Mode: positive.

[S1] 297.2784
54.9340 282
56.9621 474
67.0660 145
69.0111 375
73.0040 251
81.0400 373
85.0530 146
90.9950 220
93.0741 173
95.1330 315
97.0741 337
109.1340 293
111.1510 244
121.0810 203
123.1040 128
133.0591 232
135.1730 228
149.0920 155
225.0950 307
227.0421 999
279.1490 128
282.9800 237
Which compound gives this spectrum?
Best ion formula, uncertain: C19H37O2+. A better scan would help confirm this. Much of the strong signal is not assigned to this ion. RT 16.4 min.

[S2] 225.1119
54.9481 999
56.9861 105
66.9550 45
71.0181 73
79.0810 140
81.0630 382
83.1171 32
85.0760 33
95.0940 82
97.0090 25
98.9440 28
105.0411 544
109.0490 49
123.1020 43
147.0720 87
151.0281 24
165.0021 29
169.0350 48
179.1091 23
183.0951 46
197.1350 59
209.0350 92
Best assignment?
Composition C12H17O4+; not identified further. A better scan would help confirm this. RT 16.4 min.

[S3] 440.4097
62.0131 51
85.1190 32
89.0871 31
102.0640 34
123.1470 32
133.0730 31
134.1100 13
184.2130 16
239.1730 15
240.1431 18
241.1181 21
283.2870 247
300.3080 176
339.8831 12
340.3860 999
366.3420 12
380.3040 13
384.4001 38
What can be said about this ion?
Composition C27H54NO3+; not identified further. A better scan would help confirm this. RT 16.4 min.

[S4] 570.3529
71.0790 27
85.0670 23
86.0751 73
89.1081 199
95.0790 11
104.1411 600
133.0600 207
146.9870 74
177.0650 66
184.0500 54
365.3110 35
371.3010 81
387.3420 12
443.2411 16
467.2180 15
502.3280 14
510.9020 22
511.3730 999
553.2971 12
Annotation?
Best ion formula, uncertain: C28H54NNaO7P+. A better scan would help confirm this. Much of the strong signal is not assigned to this ion. RT 16.4 min.

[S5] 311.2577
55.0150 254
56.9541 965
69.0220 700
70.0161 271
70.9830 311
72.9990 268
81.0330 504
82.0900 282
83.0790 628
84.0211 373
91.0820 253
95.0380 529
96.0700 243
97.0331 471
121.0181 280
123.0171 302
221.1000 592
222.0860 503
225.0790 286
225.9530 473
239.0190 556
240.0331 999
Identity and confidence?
Composition C19H35O3+; not identified further. A better scan would help confirm this. Much of the strong signal is not assigned to this ion. RT 16.4 min.

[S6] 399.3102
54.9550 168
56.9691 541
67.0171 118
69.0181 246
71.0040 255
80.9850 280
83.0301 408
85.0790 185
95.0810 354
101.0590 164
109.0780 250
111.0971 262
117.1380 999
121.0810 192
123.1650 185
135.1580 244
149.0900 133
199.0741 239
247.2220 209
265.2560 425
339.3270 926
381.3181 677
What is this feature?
Composition C23H43O5+; not identified further. A better scan would help confirm this. Much of the strong signal is not assigned to this ion. RT 16.4 min.

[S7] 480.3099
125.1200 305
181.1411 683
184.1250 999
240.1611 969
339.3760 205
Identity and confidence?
Best ion formula, uncertain: C23H47NO7P+. A better scan would help confirm this. RT 16.4 min.

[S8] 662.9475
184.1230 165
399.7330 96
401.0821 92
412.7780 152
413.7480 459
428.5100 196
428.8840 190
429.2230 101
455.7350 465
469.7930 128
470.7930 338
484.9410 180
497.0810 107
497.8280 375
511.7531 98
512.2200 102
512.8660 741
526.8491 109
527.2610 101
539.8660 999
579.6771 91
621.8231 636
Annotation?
Reads as inorganic or metal-containing ion. RT 16.4 min.

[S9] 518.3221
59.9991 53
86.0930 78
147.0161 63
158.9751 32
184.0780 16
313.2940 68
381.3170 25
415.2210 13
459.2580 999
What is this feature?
Composition C24H50NNaO7P+; not identified further. A better scan would help confirm this. Much of the strong signal is not assigned to this ion. RT 16.4 min.

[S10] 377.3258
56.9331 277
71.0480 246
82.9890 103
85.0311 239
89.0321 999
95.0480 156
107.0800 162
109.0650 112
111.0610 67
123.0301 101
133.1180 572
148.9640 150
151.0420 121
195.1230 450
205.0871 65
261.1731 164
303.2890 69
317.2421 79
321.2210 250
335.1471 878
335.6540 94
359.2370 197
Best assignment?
Composition C21H45O5+; not identified further. A better scan would help confirm this. RT 16.4 min.

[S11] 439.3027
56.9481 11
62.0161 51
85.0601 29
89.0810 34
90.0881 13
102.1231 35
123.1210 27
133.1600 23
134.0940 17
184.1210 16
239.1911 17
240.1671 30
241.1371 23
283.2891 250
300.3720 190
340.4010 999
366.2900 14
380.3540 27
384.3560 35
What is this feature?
Best ion formula, uncertain: C23H44NaO6+. A better scan would help confirm this. Much of the strong signal is not assigned to this ion. RT 16.4 min.

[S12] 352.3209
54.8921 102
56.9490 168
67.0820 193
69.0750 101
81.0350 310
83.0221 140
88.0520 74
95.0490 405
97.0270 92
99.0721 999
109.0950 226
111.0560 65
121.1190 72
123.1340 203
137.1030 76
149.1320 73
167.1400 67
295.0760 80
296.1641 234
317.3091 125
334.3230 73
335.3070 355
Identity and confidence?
Assigned ions: 149.1320 C11H17+, 95.0490 C6H7O+. Best ion formula, uncertain: C22H42NO2+. Much of the strong signal is not assigned to this ion. RT 16.4 min.

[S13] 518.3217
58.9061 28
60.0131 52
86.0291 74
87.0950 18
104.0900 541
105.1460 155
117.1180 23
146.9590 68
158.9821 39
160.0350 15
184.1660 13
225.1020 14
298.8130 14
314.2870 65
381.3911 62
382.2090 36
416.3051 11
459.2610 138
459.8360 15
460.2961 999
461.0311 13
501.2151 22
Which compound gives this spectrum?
Composition C24H50NNaO7P+; not identified further. A better scan would help confirm this. RT 16.4 min.

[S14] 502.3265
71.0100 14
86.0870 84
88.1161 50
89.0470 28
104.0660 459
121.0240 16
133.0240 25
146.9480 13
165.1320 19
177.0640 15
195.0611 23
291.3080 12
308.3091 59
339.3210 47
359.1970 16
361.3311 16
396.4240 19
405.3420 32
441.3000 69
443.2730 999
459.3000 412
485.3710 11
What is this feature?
Composition C24H50NNaO6P+; not identified further. This ion alone may not settle the call. RT 16.4 min.

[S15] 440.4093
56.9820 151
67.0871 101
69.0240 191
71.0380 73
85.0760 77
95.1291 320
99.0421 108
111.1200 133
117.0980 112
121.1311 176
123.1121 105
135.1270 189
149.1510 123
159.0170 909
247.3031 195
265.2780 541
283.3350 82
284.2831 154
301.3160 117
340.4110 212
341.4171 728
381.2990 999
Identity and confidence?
Composition C27H54NO3+; not identified further. A better scan would help confirm this. Much of the strong signal is not assigned to this ion. RT 16.4 min.

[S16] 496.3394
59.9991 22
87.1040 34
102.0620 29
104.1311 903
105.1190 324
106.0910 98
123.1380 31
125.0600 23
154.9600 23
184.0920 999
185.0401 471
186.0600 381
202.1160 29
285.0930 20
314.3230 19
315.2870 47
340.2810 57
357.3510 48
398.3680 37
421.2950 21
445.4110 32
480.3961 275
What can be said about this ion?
Best ion formula, uncertain: C24H51NO7P+. A better scan would help confirm this. Much of the strong signal is not assigned to this ion. RT 16.4 min.

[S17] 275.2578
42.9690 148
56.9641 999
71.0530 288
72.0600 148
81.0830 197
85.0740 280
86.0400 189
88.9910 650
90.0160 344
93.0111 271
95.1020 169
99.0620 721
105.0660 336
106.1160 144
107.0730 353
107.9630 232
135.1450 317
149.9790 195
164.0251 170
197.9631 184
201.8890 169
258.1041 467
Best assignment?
Composition C16H35O3+; not identified further. A better scan would help confirm this. Much of the strong signal is not assigned to this ion. RT 16.4 min.

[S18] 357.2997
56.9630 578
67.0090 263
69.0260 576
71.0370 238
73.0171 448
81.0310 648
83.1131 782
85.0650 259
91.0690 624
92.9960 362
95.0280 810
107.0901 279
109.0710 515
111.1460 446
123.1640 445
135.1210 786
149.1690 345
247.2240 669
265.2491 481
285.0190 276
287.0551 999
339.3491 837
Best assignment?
Best ion formula, uncertain: C21H41O4+. Much of the strong signal is not assigned to this ion. RT 16.4 min.

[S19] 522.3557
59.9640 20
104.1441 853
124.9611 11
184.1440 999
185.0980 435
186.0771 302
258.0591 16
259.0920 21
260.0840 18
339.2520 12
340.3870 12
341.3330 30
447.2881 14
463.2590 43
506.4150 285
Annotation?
Composition C26H53NO7P+; not identified further. A better scan would help confirm this. RT 16.4 min.

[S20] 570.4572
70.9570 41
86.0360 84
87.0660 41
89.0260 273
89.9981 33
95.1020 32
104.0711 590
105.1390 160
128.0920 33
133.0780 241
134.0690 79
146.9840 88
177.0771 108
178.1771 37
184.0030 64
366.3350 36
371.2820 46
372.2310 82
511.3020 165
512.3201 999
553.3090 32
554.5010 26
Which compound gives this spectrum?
Best ion formula, uncertain: C29H64NO9+. A better scan would help confirm this. Much of the strong signal is not assigned to this ion. RT 16.4 min.

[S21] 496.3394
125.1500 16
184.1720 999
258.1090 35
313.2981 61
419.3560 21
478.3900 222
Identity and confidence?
Best ion formula, uncertain: C24H51NO7P+. Much of the strong signal is not assigned to this ion. RT 16.4 min.

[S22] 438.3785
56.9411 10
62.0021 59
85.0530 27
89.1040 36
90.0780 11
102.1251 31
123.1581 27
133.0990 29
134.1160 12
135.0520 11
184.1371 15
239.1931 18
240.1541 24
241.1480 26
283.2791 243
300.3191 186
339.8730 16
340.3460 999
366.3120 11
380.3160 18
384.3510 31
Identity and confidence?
Composition C23H52NO6+; not identified further. A better scan would help confirm this. Much of the strong signal is not assigned to this ion. RT 16.4 min.

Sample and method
Species: Homo sapiens
Acquired on: Orbitrap Eclipse
Method: MS/MS in quadrupole linear ion trap
Material: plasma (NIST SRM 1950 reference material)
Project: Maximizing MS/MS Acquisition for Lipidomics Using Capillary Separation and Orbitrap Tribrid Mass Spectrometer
